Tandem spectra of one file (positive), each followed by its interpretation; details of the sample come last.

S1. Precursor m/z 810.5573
strong (>30%): 810.560 [C41H80NO14+ precursor]
medium (5-30%): 89.060 [C4H9O2+] 133.087 [C6H13O3+] 291.237 793.530 [C41H77O14+ (NH3 lost)]
weak (<5%): 177.106 247.206 [C17H27O+] 324.131 [C12H22NO9+] 793.556 808.049
Call: [M+NH4]+ of C41H76O14; best candidate, uncertain: CCCCCCCCCc1ccc(OCCOCCOCCOCCOCCOCCOCCOCCOCCOCCOCCOCCOCCO)cc1. Confidence 0.66. Elutes at 7.4 min.
Ranked candidates for C41H76O14 [M+NH4]+: CCCCCCCCCc1ccc(OCCOCCOCCOCCOCCOCCOCCOCCOCCOCCOCCOCCOCCO)cc1, p=0.66; other, p=0.34

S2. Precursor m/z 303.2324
strong (>30%): 67.055 [C5H7+] 91.054 [C7H7+] 105.070 [C8H9+] 119.086 [C9H11+] 131.084 161.131 [C12H17+] 303.234 [C20H31O2+ precursor]
medium (5-30%): 109.067 187.147 [C14H19+] 241.239
Call: Ion C20H31O2+, likely [M+H]+ of C20H30O2; structure open. Confidence 0.86. Elutes at 7.5 min.
Ranked candidates for C20H30O2 [M+H]+: Norethandrolone, CCC1(O)CCC2C3CCC4=CC(=O)CCC4C3CCC21C, p=0.13; Mibolerone, CC1CC2=CC(=O)CCC2C2CCC3(C)C(CCC3(C)O)C12, p=0.07; Oxendolone, CCC1CC2C3CCC4=CC(=O)CCC4C3CCC2(C)C1O, p=0.04; other, p=0.76

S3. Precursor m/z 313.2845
strong (>30%): 81.070 [C6H9+] 93.070 [C7H9+] 95.086 [C7H11+] 107.086 [C8H11+] 121.101 [C9H13+] 135.116 [C10H15+] 169.161 233.229 279.231 296.257 [C18H34NO2+ (NH3 lost)]
Call: Ion formula C18H37N2O2+; adduct and structure open. This ion alone may not settle the call. Confidence 0.91. Elutes at 7.5 min.

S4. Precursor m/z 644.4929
strong (>30%): 346.275 [C22H36NO2+] 348.285 348.305 627.452 644.497 [C32H70NO11+ precursor]
medium (5-30%): 318.241 [C20H32NO2+] 319.238 347.279 349.253 [C25H33O+] 349.281
Call: Tentative composition C32H70NO11+. This scan alone may not settle the call. Confidence 0.77. Elutes at 7.5 min.

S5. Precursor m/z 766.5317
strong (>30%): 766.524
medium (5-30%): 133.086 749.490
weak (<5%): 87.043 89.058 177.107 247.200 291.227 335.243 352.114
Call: Tentative composition C39H76NO13+. This scan alone may not settle the call. Elutes at 7.5 min.

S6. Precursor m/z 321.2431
strong (>30%): 67.055 [C5H7+] 71.087 81.070 [C6H9+] 91.054 [C7H7+] 117.070 [C9H9+] 143.100 145.102 [C11H13+] 205.158 [C14H21O+]
medium (5-30%): 93.071 [C7H9+] 95.088
Call: Ion C20H33O3+, likely [M+H]+ of C20H32O3; structure open. Confidence 0.70. Elutes at 7.5 min.
Ranked candidates for C20H32O3 [M+H]+: CCC(C)(C)C(=O)OC(C)OC1CC2CC1C1C3CCC(C3)C21, p=0.30; CCC(C)(C)C(=O)OC1(C2=CCCCC2)CCC2C(O)CCC21, p=0.26; CCC(C)(C)C(=O)OCC(=O)CC1(C)C2CC3CC(C2)CC1C3, p=0.08; other, p=0.36

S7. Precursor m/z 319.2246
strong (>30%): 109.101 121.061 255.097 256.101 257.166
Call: Tentative composition C20H31O3+. This scan alone may not settle the call. Elutes at 7.5 min.

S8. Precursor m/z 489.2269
strong (>30%): 105.070 [C8H9+]
medium (5-30%): 83.049 [C5H7O+] 210.112 249.119 489.232 [C30H33O6+ precursor]
weak (<5%): 95.085
Call: Tentative composition C30H33O6+. This ion alone may not settle the call. Confidence 0.71. Elutes at 7.5 min.

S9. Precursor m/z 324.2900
strong (>30%): 67.056 81.071 [C6H9+] 95.086 [C7H11+] 307.264 [C20H35O2+ (NH3 lost)]
medium (5-30%): 79.056 93.072 109.102 [C8H13+] 135.118 [C10H15+] 289.256 324.286
Call: Ion formula C20H38NO2+; adduct and structure open. This scan alone may not settle the call. Confidence 0.95. Elutes at 7.5 min.

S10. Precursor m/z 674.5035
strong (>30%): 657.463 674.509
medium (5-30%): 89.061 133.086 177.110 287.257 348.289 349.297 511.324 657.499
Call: Tentative composition C33H72NO12+. The call may need more than this one scan. Elutes at 7.5 min.

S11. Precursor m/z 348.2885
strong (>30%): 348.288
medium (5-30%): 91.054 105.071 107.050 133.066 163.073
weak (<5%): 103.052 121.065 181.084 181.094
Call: Low-mass fragments fit 91.054 C7H7+. Elutes at 7.5 min.

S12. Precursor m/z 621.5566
strong (>30%): 307.260 [C15H35N2O4+] 324.292 [C20H38NO2+]
medium (5-30%): 95.086 [C7H11+] 233.235 296.260 [C18H34NO2+] 308.287
weak (<5%): 109.101 [C8H13+] 121.096 [C4H13N2O2+] 291.274 308.220 [C18H30NO3+]
Call: Tentative composition C38H73N2O4+. Confidence 0.61. Elutes at 7.5 min.

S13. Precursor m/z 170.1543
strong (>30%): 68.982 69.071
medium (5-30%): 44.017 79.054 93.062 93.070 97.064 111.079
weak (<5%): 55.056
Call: Ion formula C10H20NO+; adduct and structure open. Some main peaks are unassigned, so the spectrum may be mixed. Elutes at 7.5 min.

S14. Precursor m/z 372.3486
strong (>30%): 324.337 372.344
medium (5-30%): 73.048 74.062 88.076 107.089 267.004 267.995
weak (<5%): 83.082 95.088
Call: Ion formula C22H46NO3+; adduct and structure open. This scan alone may not settle the call. Elutes at 7.5 min.

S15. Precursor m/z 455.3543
strong (>30%): 147.117 [C11H15+] 158.152 189.159 203.179 [C15H23+] 205.159 [C14H21O+] 409.321 409.349 [C29H45O+ (CH2O2 lost)] 437.346 [C30H45O2+ (H2O lost)] 455.349 [C30H47O3+ precursor]
medium (5-30%): 177.160
Call: Ion formula C30H47O3+; adduct and structure open. Confidence 0.98. Elutes at 7.5 min.
Ranked candidates: Hederagenin, CC1(C)CCC2(C(=O)O)CCC3(C)C(=CCC4C5(C)CCC(O)C(C)(CO)C5CCC43C)C2C1 as [M+H-H2O]+, p=0.30; 24-hydroxyursolic acid, CC1CCC2(C(=O)O)CCC3(C)C(=CCC4C5(C)CCC(O)C(C)(CO)C5CCC43C)C2C1C as [M+H-H2O]+, p=0.07; CC1CCC2(C(=O)O)CCC3(C)C(=CCC4C5(C)CC(=O)CC(C)(C)C5CCC43C)C2C1C as [M+H]+, p=0.06; oleanonic acid, CC1(C)CCC2(C(=O)O)CCC3(C)C(=CCC4C5(C)CCC(=O)C(C)(C)C5CCC43C)C2C1 as [M+H]+, p=0.05; other, p=0.52

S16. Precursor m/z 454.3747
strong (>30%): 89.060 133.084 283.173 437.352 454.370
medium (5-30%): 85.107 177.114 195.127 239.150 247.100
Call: Ion formula C23H52NO7+; adduct and structure open. This scan alone may not settle the call. Elutes at 7.6 min.

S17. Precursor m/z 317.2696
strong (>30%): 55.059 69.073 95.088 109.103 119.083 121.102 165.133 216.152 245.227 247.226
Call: Ion C18H37O4+, likely [M+H]+ of C18H36O4; structure open. Some main peaks are unassigned, so the spectrum may be mixed. Elutes at 7.6 min.

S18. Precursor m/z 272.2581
strong (>30%): 230.247 [C14H32NO+ (C2H2O lost)]
medium (5-30%): 87.045 [C4H7O2+] 212.235 254.239
weak (<5%): 43.055 44.051 57.072 62.060 86.060
Call: Tentatively N-dodecyl-N-(2-hydroxyethyl)acetamide, CCCCCCCCCCCCN(CCO)C(C)=O or a related isomer (C16H33NO2, [M+H]+). Class: Carboxylic acids and derivatives. Confidence 0.66. Elutes at 7.6 min.
Ranked candidates for C16H33NO2 [M+H]+: N-dodecyl-N-(2-hydroxyethyl)acetamide, CCCCCCCCCCCCN(CCO)C(C)=O, p=0.66; other, p=0.34

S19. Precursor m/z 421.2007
strong (>30%): 189.090 [C12H13O2+] 221.122 365.137 [C22H21O5+ (C4H8 lost)] 421.199 [C26H29O5+ precursor]
medium (5-30%): 137.061 [C8H9O2+] 147.043 [C9H7O2+] 147.079 165.054 [C9H9O3+] 171.080 [C12H11O+] 213.089 [C14H13O2+]
Call: Ion C26H29O5+, likely [M+H]+ of C26H28O5; structure open. Class: Isoflavonoids. Confidence 0.78. Elutes at 7.6 min.
Ranked candidates for C26H28O5 [M+H]+: Kanzonol F, COc1c(CC=C(C)C)c(O)cc2c1C1Oc3cc4c(cc3C1CO2)C=CC(C)(C)O4, p=0.07; COc1c(CC=C(C)C)c(O)cc2c1C1Oc3c(ccc4c3C=CC(C)(C)O4)C1CO2, p=0.05; COc1c2c(cc3c1C1Oc4cc5c(cc4C1CO3)C=CC(C)(C)O5)OC(C)(C)CC2 (in silico), p=0.04; other, p=0.84

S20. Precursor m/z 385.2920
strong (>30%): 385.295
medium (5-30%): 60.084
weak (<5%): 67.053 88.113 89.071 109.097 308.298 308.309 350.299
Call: Ion formula C20H42NaO5+; adduct and structure open. This ion alone may not settle the call. Elutes at 7.7 min.

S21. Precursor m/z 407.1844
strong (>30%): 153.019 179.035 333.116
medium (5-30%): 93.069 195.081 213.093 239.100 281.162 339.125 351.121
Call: Precursor loses C4H8 to 351.121. Elutes at 7.7 min.

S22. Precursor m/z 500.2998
strong (>30%): 311.260 [C19H35O3+]
medium (5-30%): 447.382 465.295 465.333
weak (<5%): 95.085 107.089 119.084 121.101 135.118 203.105
Call: Tentative composition C22H47NO9P+. Confidence 0.51. Elutes at 7.7 min.

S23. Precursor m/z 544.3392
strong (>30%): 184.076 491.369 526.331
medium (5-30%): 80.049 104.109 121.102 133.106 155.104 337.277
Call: Precursor loses H2O to 526.331. Low-mass fragments fit 121.102 C9H13+. Elutes at 7.7 min.

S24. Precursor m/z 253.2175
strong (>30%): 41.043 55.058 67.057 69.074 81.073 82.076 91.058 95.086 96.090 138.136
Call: Tentative composition C16H29O2+. Some main peaks are unassigned, so the spectrum may be mixed. Elutes at 7.7 min.

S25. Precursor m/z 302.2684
strong (>30%): 81.072 85.065 [C5H9O+] 95.086 [C7H11+] 135.117 [C10H15+] 253.220
medium (5-30%): 57.073 69.071 [C5H9+] 97.102 [C7H13+] 217.201 225.220 [C15H29O+ (C2H7NO2 lost)]
Call: Ion C17H36NO3+, likely [M+NH4]+ of C17H32O3; structure open. Class: Fatty Acyls. Confidence 0.95. Elutes at 7.7 min.
Ranked candidates for C17H32O3 [M+NH4]+: methyl 12-oxohexadecanoate, CCCCC(=O)CCCCCCCCCCC(=O)OC, p=0.27; other, p=0.73

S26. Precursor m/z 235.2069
strong (>30%): 45.036 73.028 81.070 [C6H9+] 91.053 [C7H7+] 95.086 [C7H11+]
medium (5-30%): 55.054 [C4H7+] 67.055 [C5H7+] 79.052 93.072 105.070 [C8H9+]
Call: Ion formula C16H27O+; adduct and structure open. Confidence 0.98. Elutes at 7.8 min.

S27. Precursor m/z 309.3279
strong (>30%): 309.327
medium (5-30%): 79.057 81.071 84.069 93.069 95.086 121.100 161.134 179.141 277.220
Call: Low-mass fragments fit 95.086 C7H11+, 81.071 C6H9+. Elutes at 7.8 min.

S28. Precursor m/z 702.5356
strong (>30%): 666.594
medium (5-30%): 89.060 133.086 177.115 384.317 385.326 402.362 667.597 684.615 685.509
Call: Tentative composition C35H76NO12+. The call may need more than this one scan. Some main peaks are unassigned, so the spectrum may be mixed. Elutes at 7.8 min.

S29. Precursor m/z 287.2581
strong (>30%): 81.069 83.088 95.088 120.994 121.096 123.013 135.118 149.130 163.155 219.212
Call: Tentative composition C17H35O3+. Some main peaks are unassigned, so the spectrum may be mixed. Elutes at 7.8 min.

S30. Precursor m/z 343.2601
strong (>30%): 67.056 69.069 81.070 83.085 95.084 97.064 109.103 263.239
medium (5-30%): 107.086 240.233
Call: Low-mass fragments fit 109.103 C8H13+, 107.086 C8H11+, 83.085 C6H11+, 81.070 C6H9+, 69.069 C5H9+, 67.056 C5H7+. Tentative formulas, best first: C18H35N2O4+ (score 0.33, explains 68%). Elutes at 7.8 min.

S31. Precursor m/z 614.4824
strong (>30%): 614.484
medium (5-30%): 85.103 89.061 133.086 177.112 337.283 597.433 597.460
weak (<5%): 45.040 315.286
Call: Ion formula C31H68NO10+; adduct and structure open. This scan alone may not settle the call. Elutes at 7.8 min.

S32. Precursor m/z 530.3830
strong (>30%): 407.331 [C29H43O+] 435.331 453.336 [C30H45O3+ (C2H7NO2 lost)] 530.381 [C32H52NO5+ precursor]
medium (5-30%): 121.100 [C9H13+] 133.100 [C10H13+] 175.147 [C13H19+] 379.266 389.312 513.361 [C32H49O5+ (NH3 lost)]
Call: Tentative composition C32H52NO5+. Confidence 0.83. Elutes at 7.8 min.

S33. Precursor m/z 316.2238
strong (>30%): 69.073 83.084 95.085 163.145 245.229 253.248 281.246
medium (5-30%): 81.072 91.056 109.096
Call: Ion formula C18H31NNaO2+; adduct and structure open. This ion alone may not settle the call. Some main peaks are unassigned, so the spectrum may be mixed. Elutes at 7.8 min.

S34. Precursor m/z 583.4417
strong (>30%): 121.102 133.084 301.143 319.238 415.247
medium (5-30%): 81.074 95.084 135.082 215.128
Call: Tentative composition C30H63O10+. This ion alone may not settle the call. Elutes at 7.8 min.

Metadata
Source given for the study: unidentified soil organisms
Acquired on: TripleTOF 5600
Material: soil
Method: positive mode, TripleTOF 5600
Data set: Nitrogen deposition soil samples
